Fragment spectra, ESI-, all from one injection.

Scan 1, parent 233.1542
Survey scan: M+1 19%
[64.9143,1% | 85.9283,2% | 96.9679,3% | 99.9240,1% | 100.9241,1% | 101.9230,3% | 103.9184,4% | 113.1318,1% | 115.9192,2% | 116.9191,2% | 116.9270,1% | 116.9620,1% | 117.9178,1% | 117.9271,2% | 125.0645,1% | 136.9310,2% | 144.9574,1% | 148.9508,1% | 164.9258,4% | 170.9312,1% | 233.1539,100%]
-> Reads as inorganic or metal-containing ion. Estimated probability 0.80. Observed at 2359 s. CE 30.

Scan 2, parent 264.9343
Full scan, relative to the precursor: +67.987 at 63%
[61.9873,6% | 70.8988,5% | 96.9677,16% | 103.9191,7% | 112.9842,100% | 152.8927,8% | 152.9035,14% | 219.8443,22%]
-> Reads as inorganic or metal-containing ion. Estimated probability 0.80. Observed at 2375 s. CE 30.

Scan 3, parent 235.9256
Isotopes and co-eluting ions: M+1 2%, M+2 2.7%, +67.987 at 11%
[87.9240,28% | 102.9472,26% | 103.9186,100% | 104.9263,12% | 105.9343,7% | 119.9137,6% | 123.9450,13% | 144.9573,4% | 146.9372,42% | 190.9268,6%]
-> Reads as inorganic or metal-containing ion. Estimated probability 0.80. Observed at 2378 s. CE 30.

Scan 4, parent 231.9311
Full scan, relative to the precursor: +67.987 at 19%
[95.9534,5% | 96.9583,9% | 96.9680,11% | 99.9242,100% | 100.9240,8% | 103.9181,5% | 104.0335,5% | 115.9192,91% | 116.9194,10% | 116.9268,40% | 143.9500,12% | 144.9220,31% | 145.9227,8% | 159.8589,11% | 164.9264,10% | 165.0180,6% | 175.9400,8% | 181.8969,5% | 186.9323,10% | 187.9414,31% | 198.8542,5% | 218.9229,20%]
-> Reads as inorganic or metal-containing ion. Estimated probability 0.80. Observed at 2388 s. CE 30.

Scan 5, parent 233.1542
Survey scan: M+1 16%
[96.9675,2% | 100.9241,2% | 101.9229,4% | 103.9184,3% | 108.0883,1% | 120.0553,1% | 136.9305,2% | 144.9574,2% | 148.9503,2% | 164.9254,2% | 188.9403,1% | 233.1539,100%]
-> Reads as inorganic or metal-containing ion. Estimated probability 0.80. Observed at 2394 s. CE 30.

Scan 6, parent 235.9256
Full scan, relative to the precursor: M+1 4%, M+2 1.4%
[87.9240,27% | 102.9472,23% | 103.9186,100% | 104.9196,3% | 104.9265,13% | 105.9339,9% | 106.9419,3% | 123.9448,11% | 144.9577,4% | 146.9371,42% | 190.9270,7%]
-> Reads as inorganic or metal-containing ion. Estimated probability 0.80. Observed at 2396 s. CE 30.

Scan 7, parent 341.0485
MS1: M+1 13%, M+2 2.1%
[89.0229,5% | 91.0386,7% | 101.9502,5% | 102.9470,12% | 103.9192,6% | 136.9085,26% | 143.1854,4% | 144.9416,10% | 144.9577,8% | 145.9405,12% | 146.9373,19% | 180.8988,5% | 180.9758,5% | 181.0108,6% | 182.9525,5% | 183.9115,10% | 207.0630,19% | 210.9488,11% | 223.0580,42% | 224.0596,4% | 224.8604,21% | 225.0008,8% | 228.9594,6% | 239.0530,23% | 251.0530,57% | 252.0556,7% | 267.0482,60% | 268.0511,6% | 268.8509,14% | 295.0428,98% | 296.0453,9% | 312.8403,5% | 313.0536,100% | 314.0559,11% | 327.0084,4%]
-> Losses from the precursor: CO to 313.0536, CH2O2 to 295.0428, C2H2O3 to 267.0482. Candidate ion formulas, none certain: C10H17N2O7S2-, score 0.17. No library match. Observed at 2400 s. CE 30.

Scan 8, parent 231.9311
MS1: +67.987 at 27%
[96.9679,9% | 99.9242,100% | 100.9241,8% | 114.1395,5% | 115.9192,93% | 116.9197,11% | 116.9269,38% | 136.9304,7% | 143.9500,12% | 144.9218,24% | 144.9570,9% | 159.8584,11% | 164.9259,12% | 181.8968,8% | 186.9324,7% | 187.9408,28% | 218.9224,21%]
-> Reads as inorganic or metal-containing ion. Estimated probability 0.80. Observed at 2404 s. CE 30.

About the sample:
Source given for the study: Reticulitermes speratus
Instrument: Q Exactive
Sample metadata: isolate: SQMC_MT548; organism: Reticulitermes speratus; tissue: Secondary queen midgut content; sex: female
Accession: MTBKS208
